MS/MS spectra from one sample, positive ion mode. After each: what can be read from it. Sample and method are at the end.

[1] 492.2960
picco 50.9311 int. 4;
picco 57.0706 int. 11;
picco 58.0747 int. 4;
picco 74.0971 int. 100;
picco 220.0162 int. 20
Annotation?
By mass alone: 74.0971 C4H12N+. Candidate ion formulas, none certain: C27H42NO7+ (66% of fragment height). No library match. tR 9.1 min.

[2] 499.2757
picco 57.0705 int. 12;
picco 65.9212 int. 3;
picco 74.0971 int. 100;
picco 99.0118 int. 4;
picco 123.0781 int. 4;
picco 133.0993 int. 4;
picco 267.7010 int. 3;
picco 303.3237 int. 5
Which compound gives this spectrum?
By mass alone: 74.0971 C4H12N+, 57.0705 C4H9+. Formula: undetermined. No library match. tR 10.3 min.

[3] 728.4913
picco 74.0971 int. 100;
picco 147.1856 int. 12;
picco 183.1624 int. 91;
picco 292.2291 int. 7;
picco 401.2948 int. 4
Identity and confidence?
By mass alone: 74.0971 C4H12N+. Candidate ion formulas, none certain: C46H67ClN3O2+ (83% of fragment height). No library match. tR 10.9 min.

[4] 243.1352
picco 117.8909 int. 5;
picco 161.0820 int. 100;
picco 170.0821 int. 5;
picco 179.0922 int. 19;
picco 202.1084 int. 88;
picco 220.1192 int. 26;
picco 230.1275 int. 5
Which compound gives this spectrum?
Composition C12H15N6+; not identified further. This ion alone may not settle the call. tR 14.8 min.

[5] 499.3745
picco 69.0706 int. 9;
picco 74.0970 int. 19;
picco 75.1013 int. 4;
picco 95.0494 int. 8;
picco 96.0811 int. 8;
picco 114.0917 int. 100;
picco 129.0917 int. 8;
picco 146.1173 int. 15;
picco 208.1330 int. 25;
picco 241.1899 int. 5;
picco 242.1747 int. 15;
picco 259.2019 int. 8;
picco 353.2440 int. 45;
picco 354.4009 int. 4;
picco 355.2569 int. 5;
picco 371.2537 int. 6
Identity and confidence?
C27H51N2O6+; most likely C27H50N2O6 as [M+H]+. No structure assigned. Confidence 0.86. tR 9.3 min.
Peak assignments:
- m/z 353.2440 C19H33N2O4+
- m/z 259.2019 C13H27N2O3+
- m/z 208.1330 C12H18NO2+
- m/z 146.1173 C7H16NO2+
- m/z 129.0917 C7H13O2+
- m/z 114.0917 C6H12NO+
- m/z 96.0811 C6H10N+
- m/z 95.0494 C6H7O+
- m/z 74.0970 C4H12N+
- m/z 69.0706 C5H9+

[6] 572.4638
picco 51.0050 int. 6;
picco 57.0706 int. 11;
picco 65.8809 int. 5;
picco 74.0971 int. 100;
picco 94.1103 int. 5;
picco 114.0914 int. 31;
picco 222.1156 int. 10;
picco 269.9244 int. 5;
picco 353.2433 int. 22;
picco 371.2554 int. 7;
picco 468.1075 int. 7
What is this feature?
By mass alone: 114.0914 C6H12NO+, 74.0971 C4H12N+. Formula: undetermined. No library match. tR 9.3 min.

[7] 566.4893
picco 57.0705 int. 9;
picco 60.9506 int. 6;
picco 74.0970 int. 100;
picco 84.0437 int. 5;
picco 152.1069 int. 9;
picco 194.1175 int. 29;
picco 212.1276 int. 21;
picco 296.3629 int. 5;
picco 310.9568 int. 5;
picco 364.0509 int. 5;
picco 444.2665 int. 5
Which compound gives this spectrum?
By mass alone: 74.0970 C4H12N+, 57.0705 C4H9+. Formula: undetermined. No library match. tR 10.8 min.

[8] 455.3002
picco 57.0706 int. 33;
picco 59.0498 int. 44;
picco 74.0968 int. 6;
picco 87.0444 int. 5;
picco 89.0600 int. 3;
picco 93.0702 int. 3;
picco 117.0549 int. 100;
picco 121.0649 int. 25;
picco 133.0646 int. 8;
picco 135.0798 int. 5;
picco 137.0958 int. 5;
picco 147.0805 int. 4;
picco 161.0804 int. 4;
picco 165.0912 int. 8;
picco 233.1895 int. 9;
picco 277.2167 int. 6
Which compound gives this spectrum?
[M+H]+ of C25H42O7; a weak lead is CCCCCCCCc1ccc(OCCOCCOCCOCCOCC(=O)OC)cc1 or something close to it. Confidence 0.52. tR 10.4 min.
Peak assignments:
- m/z 277.2167 C18H29O2+
- m/z 165.0912 C10H13O2+
- m/z 147.0805 C10H11O+
- m/z 137.0958 C9H13O+
- m/z 133.0646 C9H9O+
- m/z 121.0649 C8H9O+
- m/z 117.0549 C5H9O3+
- m/z 87.0444 C4H7O2+
- m/z 59.0498 C3H7O+
- m/z 57.0706 C4H9+
Chance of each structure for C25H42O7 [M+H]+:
- CCCCCCCCc1ccc(OCCOCCOCCOCCOCC(=O)OC)cc1: 35%
- other: 65%

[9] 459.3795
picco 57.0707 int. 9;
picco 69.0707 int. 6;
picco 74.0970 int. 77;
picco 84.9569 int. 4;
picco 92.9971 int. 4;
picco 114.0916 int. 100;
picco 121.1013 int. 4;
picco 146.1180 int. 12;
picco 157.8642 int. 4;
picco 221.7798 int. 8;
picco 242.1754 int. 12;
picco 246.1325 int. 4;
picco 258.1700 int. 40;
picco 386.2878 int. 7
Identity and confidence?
Best ion formula, uncertain: C25H51N2O5+. This ion alone may not settle the call. Confidence 0.59. tR 9.6 min.
Peak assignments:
- m/z 258.1700 C13H24NO4+
- m/z 242.1754 C13H24NO3+
- m/z 146.1180 C7H16NO2+
- m/z 121.1013 C9H13+
- m/z 114.0916 C6H12NO+
- m/z 74.0970 C4H12N+
- m/z 69.0707 C5H9+
- m/z 57.0707 C4H9+

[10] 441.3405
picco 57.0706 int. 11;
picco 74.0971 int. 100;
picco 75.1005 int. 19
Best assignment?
Best ion formula, uncertain: C25H46NO5+. The selected precursor is its M+1 isotope peak. Confidence 0.72. tR 10.5 min.

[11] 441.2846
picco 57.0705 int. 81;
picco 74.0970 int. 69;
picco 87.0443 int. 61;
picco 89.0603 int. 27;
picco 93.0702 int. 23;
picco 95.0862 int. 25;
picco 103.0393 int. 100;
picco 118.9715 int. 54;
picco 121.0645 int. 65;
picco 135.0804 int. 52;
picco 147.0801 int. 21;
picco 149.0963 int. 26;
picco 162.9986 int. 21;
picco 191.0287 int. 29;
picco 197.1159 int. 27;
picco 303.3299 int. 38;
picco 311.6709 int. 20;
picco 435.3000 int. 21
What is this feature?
C24H41O7+; most likely C24H40O7 as [M+H]+. No structure assigned. Confidence 0.86. tR 10.1 min.
Peak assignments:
- m/z 149.0963 C10H13O+
- m/z 147.0801 C10H11O+
- m/z 135.0804 C9H11O+
- m/z 121.0645 C8H9O+
- m/z 103.0393 C4H7O3+
- m/z 95.0862 C7H11+
- m/z 93.0702 C7H9+
- m/z 87.0443 C4H7O2+
- m/z 57.0705 C4H9+
Chance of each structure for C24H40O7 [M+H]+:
- CCCCCCCCc1ccc(OCCOCCOCCOCCOCC(=O)O)cc1: 28%
- CCCCCC(C)(C)c1ccc(OCCOCCOCCOCCOCC(=O)O)cc1: 4%
- CC(C)(C)CC(C)(C)c1ccc(OCCOCCOCCOCCOCC(=O)O)cc1 (in silico): 3%
- other: 65%

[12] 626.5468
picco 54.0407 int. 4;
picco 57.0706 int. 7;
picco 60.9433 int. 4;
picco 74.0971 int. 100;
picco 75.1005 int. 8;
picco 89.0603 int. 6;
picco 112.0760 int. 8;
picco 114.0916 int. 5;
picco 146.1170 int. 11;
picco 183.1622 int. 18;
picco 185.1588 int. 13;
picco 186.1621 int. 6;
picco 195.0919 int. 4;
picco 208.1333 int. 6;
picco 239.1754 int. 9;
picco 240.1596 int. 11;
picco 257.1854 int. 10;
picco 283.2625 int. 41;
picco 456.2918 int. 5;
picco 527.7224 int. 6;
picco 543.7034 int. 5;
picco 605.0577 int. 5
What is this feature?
By mass alone: 114.0916 C6H12NO+, 112.0760 C6H10NO+, 89.0603 C4H9O2+, 74.0971 C4H12N+. Formula: undetermined. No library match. tR 11.0 min.

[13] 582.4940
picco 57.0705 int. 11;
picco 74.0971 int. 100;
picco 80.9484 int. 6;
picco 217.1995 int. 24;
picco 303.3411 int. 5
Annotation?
By mass alone: 74.0971 C4H12N+, 57.0705 C4H9+. Formula: undetermined. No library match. tR 10.7 min.

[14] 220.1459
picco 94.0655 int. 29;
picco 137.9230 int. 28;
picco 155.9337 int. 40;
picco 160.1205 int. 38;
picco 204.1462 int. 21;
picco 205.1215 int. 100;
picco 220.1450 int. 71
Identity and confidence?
C12H18N3O+; most likely C12H17N3O as [M+H]+. No structure assigned. Confidence 0.77. tR 9.7 min.
Peak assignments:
- m/z 220.1450 C12H18N3O+ precursor
- m/z 205.1215 C11H15N3O+•
- m/z 94.0655 C6H8N+

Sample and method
Source given for the study: environmental samples
Instrument: Q Exactive
Preparation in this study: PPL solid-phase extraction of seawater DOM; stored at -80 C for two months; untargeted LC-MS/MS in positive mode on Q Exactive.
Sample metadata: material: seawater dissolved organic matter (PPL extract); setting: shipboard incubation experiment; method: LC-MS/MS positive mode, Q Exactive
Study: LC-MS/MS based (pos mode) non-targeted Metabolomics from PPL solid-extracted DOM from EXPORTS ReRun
